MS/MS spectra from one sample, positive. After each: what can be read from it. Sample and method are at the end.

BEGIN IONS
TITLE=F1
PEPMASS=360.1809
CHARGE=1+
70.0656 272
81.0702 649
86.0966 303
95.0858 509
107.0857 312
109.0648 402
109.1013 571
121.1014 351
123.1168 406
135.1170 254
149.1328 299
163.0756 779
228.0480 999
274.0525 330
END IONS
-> Ion formula probably C20H26NO5+. RT = 3.4 min.
Peak assignments: 81.0702 = C6H9+ | 95.0858 = C7H11+ | 107.0857 = C8H11+ | 109.0648 = C7H9O+ | 109.1013 = C8H13+ | 121.1014 = C9H13+ | 123.1168 = C9H15+ | 135.1170 = C10H15+ | 149.1328 = C11H17+ | 163.0756 = C10H11O2+ (C10H15NO3 lost)

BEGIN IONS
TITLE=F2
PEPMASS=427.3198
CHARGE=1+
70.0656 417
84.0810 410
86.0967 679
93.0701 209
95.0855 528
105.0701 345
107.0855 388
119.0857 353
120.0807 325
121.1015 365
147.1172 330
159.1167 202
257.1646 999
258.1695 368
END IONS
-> By mass alone: 159.1167 C12H15+, 147.1172 C11H15+, 121.1015 C9H13+, 119.0857 C9H11+, 107.0855 C8H11+, 105.0701 C8H9+, 95.0855 C7H11+, 93.0701 C7H9+, 86.0967 C5H12N+, 84.0810 C5H10N+, 70.0656 C4H8N+. Often a marker: 86.0967 (leucine or isoleucine immonium), 84.0810 (lysine or pipecolate immonium), 70.0656 (proline immonium); isomers are possible. No formula scored well. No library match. RT = 3.4 min

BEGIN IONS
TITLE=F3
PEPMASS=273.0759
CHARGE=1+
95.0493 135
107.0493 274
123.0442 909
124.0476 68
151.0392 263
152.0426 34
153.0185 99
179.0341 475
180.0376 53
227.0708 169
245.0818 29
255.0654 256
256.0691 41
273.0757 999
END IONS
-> Tentatively BIDD:ER0071, O=C1c2c(O)cc(O)cc2OCC1c1ccc(O)cc1 (C15H12O5, [M+H]+). Class: Isoflavonoids. RT = 3.4 min.
Candidates for C15H12O5 [M+H]+, with the chance of each: BIDD:ER0071, O=C1c2c(O)cc(O)cc2OCC1c1ccc(O)cc1: 53% | 6-Hydroxydihydrodaidzein, O=C1c2cc(O)c(O)cc2OCC1c1ccc(O)cc1: 18% | 8-Hydroxydihydrodaidzein, O=C1c2ccc(O)c(O)c2OCC1c1ccc(O)cc1: 5% | 7,8-dihydroxy-3-(4-hydroxyphenyl)-3,4-dihydrochromen-2-one, O=C1Oc2c(ccc(O)c2O)CC1c1ccc(O)cc1: 4% | none of these: 20%
Peak assignments: 95.0493 = C6H7O+ (C9H6O4 lost) | 107.0493 = C7H7O+ (C8H6O4 lost) | 123.0442 = C7H7O2+ (C8H6O3 lost) | 151.0392 = C8H7O3+ (C7H6O2 lost) | 153.0185 = C7H5O4+ (C8H8O lost) | 179.0341 = C9H7O4+ (C6H6O lost) | 227.0708 = C14H11O3+ (CH2O2 lost) | 255.0654 = C15H11O4+ (H2O lost) | 273.0757 = C15H13O5+ precursor

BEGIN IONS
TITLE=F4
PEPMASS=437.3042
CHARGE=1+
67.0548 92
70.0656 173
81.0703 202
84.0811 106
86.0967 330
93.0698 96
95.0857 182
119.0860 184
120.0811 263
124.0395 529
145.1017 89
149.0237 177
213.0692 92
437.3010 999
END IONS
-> By mass alone: 145.1017 C11H13+, 119.0860 C9H11+, 95.0857 C7H11+, 93.0698 C7H9+, 86.0967 C5H12N+, 84.0811 C5H10N+, 81.0703 C6H9+, 70.0656 C4H8N+, 67.0548 C5H7+. Often a marker: 86.0967 (leucine or isoleucine immonium), 84.0811 (lysine or pipecolate immonium), 70.0656 (proline immonium); isomers are possible. Ranked ion formulas (unconfirmed): C21H45N2O5S+ 0.09. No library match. RT = 3.4 min

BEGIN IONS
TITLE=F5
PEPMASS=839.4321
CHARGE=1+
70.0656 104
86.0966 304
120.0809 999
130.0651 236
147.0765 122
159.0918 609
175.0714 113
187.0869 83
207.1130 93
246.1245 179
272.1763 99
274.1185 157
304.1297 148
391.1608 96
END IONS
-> By mass alone: 159.0918 C10H11N2+, 147.0765 C5H11N2O3+, 130.0651 C9H8N+, 86.0966 C5H12N+, 70.0656 C4H8N+. Often a marker: 159.0918 (tryptophan immonium), 130.0651 (indole methylene), 86.0966 (leucine or isoleucine immonium); isomers are possible. No formula scored well. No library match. RT = 3.5 min

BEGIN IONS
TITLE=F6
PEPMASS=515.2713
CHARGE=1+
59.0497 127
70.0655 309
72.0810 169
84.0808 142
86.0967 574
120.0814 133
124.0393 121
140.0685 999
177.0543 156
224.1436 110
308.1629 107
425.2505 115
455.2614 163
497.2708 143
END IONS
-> By mass alone: 86.0967 C5H12N+, 84.0808 C5H10N+, 72.0810 C4H10N+, 70.0655 C4H8N+, 59.0497 C3H7O+. Often a marker: 86.0967 (leucine or isoleucine immonium), 70.0655 (proline immonium); isomers are possible. No formula scored well. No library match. RT = 3.5 min

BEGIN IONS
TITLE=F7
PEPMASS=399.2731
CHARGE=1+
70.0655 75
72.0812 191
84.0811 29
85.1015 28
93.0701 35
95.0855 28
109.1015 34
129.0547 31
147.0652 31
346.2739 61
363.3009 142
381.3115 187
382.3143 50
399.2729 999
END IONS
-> By mass alone: 109.1015 C8H13+, 95.0855 C7H11+, 93.0701 C7H9+, 85.1015 C6H13+, 84.0811 C5H10N+, 72.0812 C4H10N+, 70.0655 C4H8N+. Often a marker: 84.0811 (lysine or pipecolate immonium), 70.0655 (proline immonium); isomers are possible. No formula scored well. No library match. RT = 3.5 min

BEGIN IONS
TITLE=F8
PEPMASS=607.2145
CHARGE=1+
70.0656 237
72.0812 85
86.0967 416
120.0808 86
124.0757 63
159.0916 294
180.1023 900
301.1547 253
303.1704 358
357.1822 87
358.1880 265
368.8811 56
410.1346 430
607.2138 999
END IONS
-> By mass alone: 159.0916 C10H11N2+, 86.0967 C5H12N+, 72.0812 C4H10N+, 70.0656 C4H8N+. Often a marker: 159.0916 (tryptophan immonium), 86.0967 (leucine or isoleucine immonium), 70.0656 (proline immonium); isomers are possible. No formula scored well. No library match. RT = 3.5 min

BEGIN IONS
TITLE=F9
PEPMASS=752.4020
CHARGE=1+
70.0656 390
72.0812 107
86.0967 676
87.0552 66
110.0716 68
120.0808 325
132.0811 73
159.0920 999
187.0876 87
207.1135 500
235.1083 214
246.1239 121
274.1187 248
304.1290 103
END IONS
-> By mass alone: 159.0920 C10H11N2+, 132.0811 C9H10N+, 87.0552 C3H7N2O+, 86.0967 C5H12N+, 72.0812 C4H10N+, 70.0656 C4H8N+. Often a marker: 159.0920 (tryptophan immonium), 86.0967 (leucine or isoleucine immonium), 70.0656 (proline immonium); isomers are possible. No formula scored well. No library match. RT = 3.5 min

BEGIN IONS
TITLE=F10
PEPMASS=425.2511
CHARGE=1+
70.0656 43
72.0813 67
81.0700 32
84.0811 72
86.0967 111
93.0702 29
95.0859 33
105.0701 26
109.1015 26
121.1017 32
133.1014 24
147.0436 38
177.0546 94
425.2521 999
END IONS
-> By mass alone: 133.1014 C10H13+, 121.1017 C9H13+, 109.1015 C8H13+, 105.0701 C8H9+, 95.0859 C7H11+, 93.0702 C7H9+, 86.0967 C5H12N+, 84.0811 C5H10N+, 81.0700 C6H9+, 72.0813 C4H10N+, 70.0656 C4H8N+. Often a marker: 86.0967 (leucine or isoleucine immonium), 84.0811 (lysine or pipecolate immonium), 70.0656 (proline immonium); isomers are possible. No formula scored well. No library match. RT = 3.5 min

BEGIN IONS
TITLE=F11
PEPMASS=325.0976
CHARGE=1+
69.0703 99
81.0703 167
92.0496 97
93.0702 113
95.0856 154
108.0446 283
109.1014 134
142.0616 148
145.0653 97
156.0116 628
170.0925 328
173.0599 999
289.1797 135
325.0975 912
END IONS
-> Ion C13H17N4O4S+, likely [M+H]+ of C13H16N4O4S; structure open. RT = 3.5 min.
Peak assignments: 69.0703 = C5H9+ | 81.0703 = C6H9+ | 92.0496 = C6H6N+ | 93.0702 = C7H9+ | 95.0856 = C7H11+ | 108.0446 = C6H6NO+ | 109.1014 = C8H13+ | 142.0616 = C5H8N3O2+ (C8H9NO2S lost) | 145.0653 = C10H9O+ (C3H8N4O3S lost) | 156.0116 = C6H6NO2S+ (C7H11N3O2 lost) | 170.0925 = C7H12N3O2+ (C6H5NO2S lost) | 173.0599 = C11H9O2+ (C2H8N4O2S lost) | 325.0975 = C13H17N4O4S+ precursor

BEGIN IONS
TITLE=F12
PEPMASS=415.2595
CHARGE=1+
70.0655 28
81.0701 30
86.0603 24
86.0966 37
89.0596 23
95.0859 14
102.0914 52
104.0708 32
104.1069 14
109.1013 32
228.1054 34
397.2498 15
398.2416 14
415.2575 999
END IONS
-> Ion formula probably C22H36N2NaO4+. This ion alone may not settle the call. RT = 3.6 min.
Peak assignments: 70.0655 = C4H8N+ | 81.0701 = C6H9+ | 86.0603 = C4H8NO+ | 86.0966 = C5H12N+ | 95.0859 = C7H11+ | 102.0914 = C5H12NO+ | 104.0708 = C4H10NO2+ | 104.1069 = C5H14NO+ | 109.1013 = C8H13+ | 415.2575 = C22H36N2NaO4+ precursor

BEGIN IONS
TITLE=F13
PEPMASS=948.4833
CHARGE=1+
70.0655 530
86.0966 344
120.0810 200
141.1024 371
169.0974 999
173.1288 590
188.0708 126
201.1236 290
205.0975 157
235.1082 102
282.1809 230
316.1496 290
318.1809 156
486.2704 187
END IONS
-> Ion formula probably C47H66N9O12+. RT = 3.6 min.
Peak assignments: 70.0655 = C4H8N+ | 86.0966 = C5H12N+ | 141.1024 = C7H13N2O+ | 169.0974 = C8H13N2O2+ | 173.1288 = C8H17N2O2+ | 188.0708 = C11H10NO2+ | 201.1236 = C9H17N2O3+ | 205.0975 = C11H13N2O2+ | 235.1082 = C12H15N2O3+ | 282.1809 = C14H24N3O3+

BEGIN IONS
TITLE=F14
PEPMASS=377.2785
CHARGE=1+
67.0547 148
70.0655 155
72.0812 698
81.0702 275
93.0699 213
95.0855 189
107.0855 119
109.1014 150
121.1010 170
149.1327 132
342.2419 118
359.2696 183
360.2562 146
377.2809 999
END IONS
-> Ion formula probably C22H37N2O3+. RT = 3.6 min.
Peak assignments: 67.0547 = C5H7+ | 70.0655 = C4H8N+ | 72.0812 = C4H10N+ | 81.0702 = C6H9+ | 93.0699 = C7H9+ | 95.0855 = C7H11+ | 107.0855 = C8H11+ | 109.1014 = C8H13+ | 121.1010 = C9H13+ | 149.1327 = C11H17+ | 342.2419 = C22H32NO2+ (H2O + NH3 lost) | 359.2696 = C22H35N2O2+ (H2O lost) | 377.2809 = C22H37N2O3+ precursor

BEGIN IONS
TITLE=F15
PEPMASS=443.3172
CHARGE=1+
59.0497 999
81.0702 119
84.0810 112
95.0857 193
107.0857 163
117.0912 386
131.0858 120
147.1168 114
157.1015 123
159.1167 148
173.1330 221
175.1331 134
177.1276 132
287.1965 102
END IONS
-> By mass alone: 173.1330 C13H17+, 159.1167 C12H15+, 157.1015 C12H13+, 147.1168 C11H15+, 131.0858 C10H11+, 107.0857 C8H11+, 95.0857 C7H11+, 84.0810 C5H10N+, 81.0702 C6H9+, 59.0497 C3H7O+. No formula scored well. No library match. RT = 3.6 min

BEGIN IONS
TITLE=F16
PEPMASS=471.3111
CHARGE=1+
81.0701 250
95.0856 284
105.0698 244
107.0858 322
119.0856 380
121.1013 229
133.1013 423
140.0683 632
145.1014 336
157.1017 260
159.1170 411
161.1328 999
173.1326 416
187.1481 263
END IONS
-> By mass alone: 173.1326 C13H17+, 161.1328 C12H17+, 159.1170 C12H15+, 157.1017 C12H13+, 145.1014 C11H13+, 133.1013 C10H13+, 121.1013 C9H13+, 119.0856 C9H11+, 107.0858 C8H11+, 105.0698 C8H9+, 95.0856 C7H11+, 81.0701 C6H9+. No formula scored well. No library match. RT = 3.6 min

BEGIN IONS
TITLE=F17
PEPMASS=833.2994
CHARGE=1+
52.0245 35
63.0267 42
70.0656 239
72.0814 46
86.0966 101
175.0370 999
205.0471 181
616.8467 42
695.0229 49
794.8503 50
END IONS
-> By mass alone: 86.0966 C5H12N+, 70.0656 C4H8N+. Often a marker: 70.0656 (proline immonium); isomers are possible. No formula scored well. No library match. RT = 3.6 min

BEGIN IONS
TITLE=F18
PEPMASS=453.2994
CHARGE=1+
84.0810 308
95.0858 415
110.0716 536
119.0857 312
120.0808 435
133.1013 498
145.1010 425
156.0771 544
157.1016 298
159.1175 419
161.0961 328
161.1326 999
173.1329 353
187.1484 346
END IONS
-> By mass alone: 173.1329 C13H17+, 161.1326 C12H17+, 159.1175 C12H15+, 157.1016 C12H13+, 145.1010 C11H13+, 133.1013 C10H13+, 119.0857 C9H11+, 95.0858 C7H11+, 84.0810 C5H10N+. Often a marker: 84.0810 (lysine or pipecolate immonium); isomers are possible. No formula scored well. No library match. RT = 3.6 min

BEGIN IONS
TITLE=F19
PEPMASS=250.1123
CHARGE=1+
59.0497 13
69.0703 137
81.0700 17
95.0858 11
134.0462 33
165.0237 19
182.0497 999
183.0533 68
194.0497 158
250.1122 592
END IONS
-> Tentatively N-(3-methylbut-2-enyl)-2-methylsulfanyl-7H-purin-6-amine, CSc1nc(NCC=C(C)C)c2[nH]cnc2n1 (C11H15N5S, [M+H]+). RT = 3.6 min.
Candidates for C11H15N5S [M+H]+, with the chance of each: N-(3-methylbut-2-enyl)-2-methylsulfanyl-7H-purin-6-amine, CSc1nc(NCC=C(C)C)c2[nH]cnc2n1: 62% | none of these: 38%
Peak assignments: 69.0703 = C5H9+ (C6H7N5S lost) | 182.0497 = C6H8N5S+ (C5H8 lost) | 194.0497 = C7H8N5S+ (C4H8 lost) | 250.1122 = C11H16N5S+ precursor

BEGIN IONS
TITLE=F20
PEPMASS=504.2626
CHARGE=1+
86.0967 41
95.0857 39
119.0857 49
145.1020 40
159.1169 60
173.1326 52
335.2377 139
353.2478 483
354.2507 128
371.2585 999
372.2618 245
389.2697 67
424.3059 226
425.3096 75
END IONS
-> Ion formula probably C24H42NO8S+. RT = 3.6 min

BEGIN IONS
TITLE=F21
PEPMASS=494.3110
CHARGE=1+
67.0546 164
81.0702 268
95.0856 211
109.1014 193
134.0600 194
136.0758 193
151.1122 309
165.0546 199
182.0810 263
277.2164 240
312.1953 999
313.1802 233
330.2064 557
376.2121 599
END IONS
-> Ion C27H44NO7+, likely [M+H]+ of C27H43NO7; structure open. RT = 3.6 min.
Peak assignments: 67.0546 = C5H7+ | 81.0702 = C6H9+ | 95.0856 = C7H11+ | 109.1014 = C8H13+ | 134.0600 = C8H8NO+ | 136.0758 = C8H10NO+ | 151.1122 = C10H15O+ | 165.0546 = C9H9O3+ | 182.0810 = C9H12NO3+ | 277.2164 = C18H29O2+ | 312.1953 = C17H28O5+• | 330.2064 = C20H28NO3+ (C7H16O4 lost) | 376.2121 = C21H30NO5+ (C6H14O2 lost)

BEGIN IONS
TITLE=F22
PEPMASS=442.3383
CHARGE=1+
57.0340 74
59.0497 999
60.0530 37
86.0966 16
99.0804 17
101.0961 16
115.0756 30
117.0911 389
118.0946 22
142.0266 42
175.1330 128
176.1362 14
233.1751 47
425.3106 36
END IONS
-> Likely PPG (7), CC(O)COC(C)COC(C)COC(C)COC(C)COC(C)COC(C)CO (C21H44O8, [M+NH4]+). Class: Organooxygen compounds. RT = 3.6 min.
Candidates for C21H44O8 [M+NH4]+, with the chance of each: PPG (7), CC(O)COC(C)COC(C)COC(C)COC(C)COC(C)COC(C)CO: 86% | CC(O)COCC(C)OCC(C)OCC(C)OCC(C)OCC(C)OCC(C)O: 3% | none of these: 11%
Peak assignments: 57.0340 = C3H5O+ | 59.0497 = C3H7O+ | 117.0911 = C6H13O2+ | 175.1330 = C9H19O3+ | 233.1751 = C12H25O4+

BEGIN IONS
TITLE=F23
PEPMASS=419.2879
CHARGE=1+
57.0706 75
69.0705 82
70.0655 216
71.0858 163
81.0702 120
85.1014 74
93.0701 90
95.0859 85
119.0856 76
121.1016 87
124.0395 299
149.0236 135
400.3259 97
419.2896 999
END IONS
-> Ion formula probably C22H40N2NaO4+. This ion alone may not settle the call. RT = 3.6 min.
Peak assignments: 57.0706 = C4H9+ | 69.0705 = C5H9+ | 70.0655 = C4H8N+ | 71.0858 = C5H11+ | 81.0702 = C6H9+ | 85.1014 = C6H13+ | 93.0701 = C7H9+ | 95.0859 = C7H11+ | 119.0856 = C9H11+ | 121.1016 = C9H13+ | 124.0395 = C6H6NO2+ | 149.0236 = C8H5O3+ | 419.2896 = C22H40N2NaO4+ precursor

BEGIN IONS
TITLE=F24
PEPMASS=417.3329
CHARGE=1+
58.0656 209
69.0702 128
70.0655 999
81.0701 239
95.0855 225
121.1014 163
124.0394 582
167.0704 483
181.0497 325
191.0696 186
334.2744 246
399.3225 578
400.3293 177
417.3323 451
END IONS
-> Precursor loses H2O to 399.3225. By mass alone: 121.1014 C9H13+, 95.0855 C7H11+, 81.0701 C6H9+, 70.0655 C4H8N+, 69.0702 C5H9+, 58.0656 C3H8N+. Often a marker: 70.0655 (proline immonium); isomers are possible. No formula scored well. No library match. RT = 3.7 min

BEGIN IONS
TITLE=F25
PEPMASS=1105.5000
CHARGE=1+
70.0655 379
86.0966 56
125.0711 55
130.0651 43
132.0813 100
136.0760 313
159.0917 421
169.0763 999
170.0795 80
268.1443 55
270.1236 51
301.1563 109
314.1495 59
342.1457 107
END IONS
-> By mass alone: 159.0917 C10H11N2+, 132.0813 C9H10N+, 86.0966 C5H12N+, 70.0655 C4H8N+. Often a marker: 159.0917 (tryptophan immonium), 70.0655 (proline immonium); isomers are possible. No formula scored well. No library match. RT = 3.7 min

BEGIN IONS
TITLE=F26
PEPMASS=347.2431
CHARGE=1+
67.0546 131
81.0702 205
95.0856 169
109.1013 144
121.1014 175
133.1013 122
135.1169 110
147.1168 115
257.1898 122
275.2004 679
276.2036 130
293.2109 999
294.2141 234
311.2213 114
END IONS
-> Ion C18H35O6+, likely [M+H]+ of C18H34O6; structure open. Class: Fatty Acyls. RT = 3.7 min.
Candidates for C18H34O6 [M+H]+, with the chance of each: Phloionic acid, O=C(O)CCCCCCCC(O)C(O)CCCCCCCC(=O)O: 30% | none of these: 70%
Peak assignments: 67.0546 = C5H7+ | 81.0702 = C6H9+ | 95.0856 = C7H11+ | 109.1013 = C8H13+ | 121.1014 = C9H13+ | 133.1013 = C10H13+ | 135.1169 = C10H15+ | 147.1168 = C11H15+ | 257.1898 = C18H25O+ (H10O5 lost) | 275.2004 = C18H27O2+ (H8O4 lost) | 293.2109 = C18H29O3+ (3 H2O lost) | 311.2213 = C18H31O4+ (2 H2O lost)

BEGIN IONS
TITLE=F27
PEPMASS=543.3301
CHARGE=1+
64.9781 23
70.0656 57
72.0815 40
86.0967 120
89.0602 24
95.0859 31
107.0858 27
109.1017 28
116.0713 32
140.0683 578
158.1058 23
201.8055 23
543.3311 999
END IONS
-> By mass alone: 116.0713 C5H10NO2+, 95.0859 C7H11+, 86.0967 C5H12N+, 72.0815 C4H10N+, 70.0656 C4H8N+. Often a marker: 86.0967 (leucine or isoleucine immonium); isomers are possible. No formula scored well. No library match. RT = 3.7 min

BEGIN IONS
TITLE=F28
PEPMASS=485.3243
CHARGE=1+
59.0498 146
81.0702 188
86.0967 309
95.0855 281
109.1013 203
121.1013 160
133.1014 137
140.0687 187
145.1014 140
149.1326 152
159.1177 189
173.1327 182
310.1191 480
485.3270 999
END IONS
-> By mass alone: 173.1327 C13H17+, 159.1177 C12H15+, 149.1326 C11H17+, 145.1014 C11H13+, 133.1014 C10H13+, 121.1013 C9H13+, 109.1013 C8H13+, 95.0855 C7H11+, 86.0967 C5H12N+, 81.0702 C6H9+, 59.0498 C3H7O+. Often a marker: 86.0967 (leucine or isoleucine immonium); isomers are possible. No formula scored well. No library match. RT = 3.7 min

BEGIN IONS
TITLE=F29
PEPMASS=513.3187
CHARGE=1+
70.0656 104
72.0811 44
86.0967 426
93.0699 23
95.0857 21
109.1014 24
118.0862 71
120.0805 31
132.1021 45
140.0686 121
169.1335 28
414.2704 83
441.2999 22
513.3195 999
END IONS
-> By mass alone: 118.0862 C5H12NO2+, 109.1014 C8H13+, 95.0857 C7H11+, 93.0699 C7H9+, 86.0967 C5H12N+, 72.0811 C4H10N+, 70.0656 C4H8N+. Often a marker: 86.0967 (leucine or isoleucine immonium), 70.0656 (proline immonium); isomers are possible. No formula scored well. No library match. RT = 3.7 min

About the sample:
Organism or sample type: Mus musculus
Instrument: QExactive
Preparation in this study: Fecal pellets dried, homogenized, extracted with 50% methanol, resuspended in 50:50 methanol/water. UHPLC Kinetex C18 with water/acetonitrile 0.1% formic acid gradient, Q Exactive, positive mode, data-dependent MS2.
Strain: DBA/2J
Material: feces
Time: 2 weeks
Dataset: Mouse Paroxetine administration
